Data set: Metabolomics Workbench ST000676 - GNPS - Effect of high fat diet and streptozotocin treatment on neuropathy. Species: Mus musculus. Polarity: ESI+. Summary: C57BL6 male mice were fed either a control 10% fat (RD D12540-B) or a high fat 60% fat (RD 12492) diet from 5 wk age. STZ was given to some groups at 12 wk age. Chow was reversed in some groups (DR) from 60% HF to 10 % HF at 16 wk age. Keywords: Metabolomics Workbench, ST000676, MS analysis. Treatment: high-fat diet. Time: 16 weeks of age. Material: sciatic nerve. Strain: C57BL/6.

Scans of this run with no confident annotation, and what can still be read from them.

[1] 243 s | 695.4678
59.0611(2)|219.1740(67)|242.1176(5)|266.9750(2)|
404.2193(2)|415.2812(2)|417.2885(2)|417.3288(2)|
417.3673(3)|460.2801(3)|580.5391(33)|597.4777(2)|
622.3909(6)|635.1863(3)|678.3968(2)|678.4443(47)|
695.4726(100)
Best ion formula, uncertain: C40H63N4O6+.
Peak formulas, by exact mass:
  m/z 695.4726 C40H63N4O6+ precursor
  m/z 678.4443 C40H60N3O6+ (loss of NH3)
  m/z 460.2801 C25H38N3O5+
  m/z 417.3673 C23H49N2O4+
  m/z 242.1176 C15H16NO2+
  m/z 219.1740 C15H23O+

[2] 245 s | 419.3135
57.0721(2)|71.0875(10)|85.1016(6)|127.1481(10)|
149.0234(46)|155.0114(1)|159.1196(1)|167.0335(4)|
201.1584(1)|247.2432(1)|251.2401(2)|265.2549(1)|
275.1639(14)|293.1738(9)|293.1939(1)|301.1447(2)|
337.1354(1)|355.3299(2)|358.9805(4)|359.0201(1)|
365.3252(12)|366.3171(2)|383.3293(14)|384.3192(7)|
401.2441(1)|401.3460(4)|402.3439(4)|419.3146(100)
Likely Diisononyl phthalate, CC(C)CCCCCCOC(=O)c1ccccc1C(=O)OCCCCCCC(C)C or a close isomer (C26H42O4, [M+H]+).
Chance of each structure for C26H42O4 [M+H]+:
  Diisononyl phthalate, CC(C)CCCCCCOC(=O)c1ccccc1C(=O)OCCCCCCC(C)C, p=0.39
  Bis(3,5,5-trimethylhexyl) phthalate, CC(CCOC(=O)c1ccccc1C(=O)OCCC(C)CC(C)(C)C)CC(C)(C)C, p=0.09
  Dinonyl phthalate, CCCCCCCCCOC(=O)c1ccccc1C(=O)OCCCCCCCCC, p=0.05
  not listed, p=0.47
Peak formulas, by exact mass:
  m/z 419.3146 C26H43O4+ precursor
  m/z 293.1738 C17H25O4+
  m/z 275.1639 C17H23O3+
  m/z 167.0335 C8H7O4+
  m/z 149.0234 C8H5O3+
  m/z 127.1481 C9H19+
  m/z 85.1016 C6H13+

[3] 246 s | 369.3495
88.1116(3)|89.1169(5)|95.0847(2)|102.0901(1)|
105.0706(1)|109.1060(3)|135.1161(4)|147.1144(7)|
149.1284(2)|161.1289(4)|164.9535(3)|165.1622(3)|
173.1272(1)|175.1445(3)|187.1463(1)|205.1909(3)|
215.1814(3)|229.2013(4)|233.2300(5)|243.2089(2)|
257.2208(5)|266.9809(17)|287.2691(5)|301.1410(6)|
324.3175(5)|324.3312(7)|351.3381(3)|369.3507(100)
Best ion formula, uncertain: C27H45+. A better scan would help confirm this.

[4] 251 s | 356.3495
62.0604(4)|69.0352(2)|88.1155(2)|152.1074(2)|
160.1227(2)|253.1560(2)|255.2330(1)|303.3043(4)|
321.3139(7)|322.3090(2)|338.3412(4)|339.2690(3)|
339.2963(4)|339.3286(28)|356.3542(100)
Likely formula C22H45NO2 ([M+H]+, ion C22H46NO2+).

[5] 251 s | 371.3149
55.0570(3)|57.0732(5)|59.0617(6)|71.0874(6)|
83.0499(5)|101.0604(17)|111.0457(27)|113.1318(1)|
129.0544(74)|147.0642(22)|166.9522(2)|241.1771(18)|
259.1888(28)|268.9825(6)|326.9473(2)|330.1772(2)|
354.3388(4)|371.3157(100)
Composition C22H43O4+; not identified further. A better scan would help confirm this.
Peak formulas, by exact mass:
  m/z 371.3157 C22H43O4+ precursor
  m/z 259.1888 C14H27O4+
  m/z 147.0642 C6H11O4+
  m/z 129.0544 C6H9O3+
  m/z 101.0604 C5H9O2+
  m/z 83.0499 C5H7O+

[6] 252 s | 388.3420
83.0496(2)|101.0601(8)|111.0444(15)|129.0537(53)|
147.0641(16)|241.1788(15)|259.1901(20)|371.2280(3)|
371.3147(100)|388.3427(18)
[M+NH4]+ of C22H42O4, probably Di(2-ethylhexyl) adipate, CCCCC(CC)COC(=O)CCCCC(=O)OCC(CC)CCCC.
Chance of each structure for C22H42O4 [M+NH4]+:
  Di(2-ethylhexyl) adipate, CCCCC(CC)COC(=O)CCCCC(=O)OCC(CC)CCCC, p=0.85
  Dioctyl adipate, CCCCCCCCOC(=O)CCCCC(=O)OCCCCCCCC, p=0.07
  not listed, p=0.08
Peak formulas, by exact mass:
  m/z 388.3427 C22H46NO4+ precursor
  m/z 371.3147 C22H43O4+ (loss of NH3)
  m/z 259.1901 C14H27O4+ from *OC(=O)CCCCC(=O)OCC(CC)CCCC
  m/z 147.0641 C6H11O4+
  m/z 129.0537 C6H9O3+
  m/z 111.0444 C6H7O2+
  m/z 101.0601 C5H9O2+

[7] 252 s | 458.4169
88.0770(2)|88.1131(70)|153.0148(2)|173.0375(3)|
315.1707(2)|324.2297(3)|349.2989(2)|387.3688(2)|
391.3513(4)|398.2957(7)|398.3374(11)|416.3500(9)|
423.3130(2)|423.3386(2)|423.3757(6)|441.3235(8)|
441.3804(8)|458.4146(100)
Tentative formulas, best first: C27H56NO4+ (40% of fragment height). Low-mass fragments fit 88.1131 C5H14N+.

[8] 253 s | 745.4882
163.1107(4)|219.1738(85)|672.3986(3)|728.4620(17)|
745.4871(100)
Tentatively CC(C)(C)c1cc(Cn2c(=O)n(Cc3cc(C(C)(C)C)c(O)c(C(C)(C)C)c3)c(=O)n(Cc3cc(C(C)(C)C)c(O)c(C(C)(C)C)c3)c2=O)ccc1O (C44H61N3O6, [M+NH4]+).
Chance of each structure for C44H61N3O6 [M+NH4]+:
  CC(C)(C)c1cc(Cn2c(=O)n(Cc3cc(C(C)(C)C)c(O)c(C(C)(C)C)c3)c(=O)n(Cc3cc(C(C)(C)C)c(O)c(C(C)(C)C)c3)c2=O)ccc1O, p=0.67
  not listed, p=0.33
Peak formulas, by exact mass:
  m/z 745.4871 C44H65N4O6+ precursor
  m/z 728.4620 C44H62N3O6+ (loss of NH3)
  m/z 219.1738 C15H23O+
  m/z 163.1107 C11H15O+

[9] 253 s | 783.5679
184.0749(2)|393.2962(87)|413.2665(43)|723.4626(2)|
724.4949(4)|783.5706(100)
Likely formula C46H80O8 ([M+Na]+, ion C46H80NaO8+).
Peak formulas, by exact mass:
  m/z 783.5706 C46H80NaO8+ precursor
  m/z 393.2962 C22H42NaO4+

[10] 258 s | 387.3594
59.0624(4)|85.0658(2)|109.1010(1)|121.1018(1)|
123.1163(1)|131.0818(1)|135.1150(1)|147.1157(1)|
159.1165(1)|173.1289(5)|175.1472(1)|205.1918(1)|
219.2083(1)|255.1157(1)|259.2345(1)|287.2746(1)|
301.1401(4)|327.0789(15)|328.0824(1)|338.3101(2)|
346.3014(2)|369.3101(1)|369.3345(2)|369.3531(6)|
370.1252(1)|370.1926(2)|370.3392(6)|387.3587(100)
Composition C27H47O+; not identified further. A better scan would help confirm this.

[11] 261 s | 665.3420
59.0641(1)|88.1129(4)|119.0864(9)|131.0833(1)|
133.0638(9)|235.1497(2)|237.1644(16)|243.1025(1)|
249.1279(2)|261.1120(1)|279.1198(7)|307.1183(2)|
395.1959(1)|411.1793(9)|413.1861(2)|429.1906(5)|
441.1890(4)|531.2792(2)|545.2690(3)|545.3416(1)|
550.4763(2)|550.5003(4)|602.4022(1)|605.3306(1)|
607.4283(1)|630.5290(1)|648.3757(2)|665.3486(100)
Low-mass fragments fit 119.0864 C9H11+, 88.1129 C5H14N+.

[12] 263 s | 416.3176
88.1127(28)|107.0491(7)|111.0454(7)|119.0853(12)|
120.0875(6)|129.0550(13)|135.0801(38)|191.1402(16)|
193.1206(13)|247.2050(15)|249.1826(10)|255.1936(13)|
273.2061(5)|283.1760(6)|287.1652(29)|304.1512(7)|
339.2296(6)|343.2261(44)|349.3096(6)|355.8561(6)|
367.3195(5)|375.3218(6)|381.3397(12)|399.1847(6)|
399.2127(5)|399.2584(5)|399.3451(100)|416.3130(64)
Composition C26H42NO3+; not identified further.
Peak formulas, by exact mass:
  m/z 416.3130 C26H42NO3+ precursor
  m/z 349.3096 C23H41O2+ (loss of C3HNO)
  m/z 343.2261 C22H31O3+ (loss of C4H11N)
  m/z 339.2296 C23H31O2+ (loss of C3H11NO)
  m/z 287.1652 C18H23O3+
  m/z 255.1936 C15H27O3+
  m/z 247.2050 C17H27O+
  m/z 135.0801 C9H11O+
  m/z 129.0550 C6H9O3+
  m/z 119.0853 C9H11+
  m/z 107.0491 C7H7O+

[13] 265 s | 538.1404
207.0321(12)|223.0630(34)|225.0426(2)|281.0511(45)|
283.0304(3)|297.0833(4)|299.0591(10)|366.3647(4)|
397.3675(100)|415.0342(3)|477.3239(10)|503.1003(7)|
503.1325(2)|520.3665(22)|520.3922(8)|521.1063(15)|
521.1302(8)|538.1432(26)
Reads as siloxane background ion.

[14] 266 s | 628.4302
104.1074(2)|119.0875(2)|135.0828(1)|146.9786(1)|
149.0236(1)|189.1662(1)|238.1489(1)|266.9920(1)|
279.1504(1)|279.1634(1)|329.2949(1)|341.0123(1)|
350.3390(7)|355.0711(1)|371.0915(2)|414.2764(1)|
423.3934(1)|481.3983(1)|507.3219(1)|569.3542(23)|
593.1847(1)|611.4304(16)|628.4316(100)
Likely the lipid LPC 24:1 (C32H64NO7P, [M+Na]+).
Peak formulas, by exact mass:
  m/z 628.4316 C32H64NNaO7P+ precursor
  m/z 569.3542 C29H55NaO7P+ (loss of C3H9N)
  m/z 104.1074 C5H14NO+

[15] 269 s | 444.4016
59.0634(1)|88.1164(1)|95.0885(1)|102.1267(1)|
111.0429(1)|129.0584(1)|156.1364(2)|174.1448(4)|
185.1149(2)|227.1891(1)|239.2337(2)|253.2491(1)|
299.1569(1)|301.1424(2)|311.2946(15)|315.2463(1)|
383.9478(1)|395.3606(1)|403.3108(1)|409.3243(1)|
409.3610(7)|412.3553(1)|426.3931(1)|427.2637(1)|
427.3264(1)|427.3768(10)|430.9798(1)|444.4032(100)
Best ion formula, uncertain: C26H54NO4+. Class: Fatty Acyls. A better scan would help confirm this.
Peak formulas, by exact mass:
  m/z 444.4032 C26H54NO4+ precursor
  m/z 427.3768 C26H51O4+ (loss of NH3)
  m/z 426.3931 C26H52NO3+ (loss of H2O)
  m/z 311.2946 C20H39O2+
  m/z 111.0429 C6H7O2+
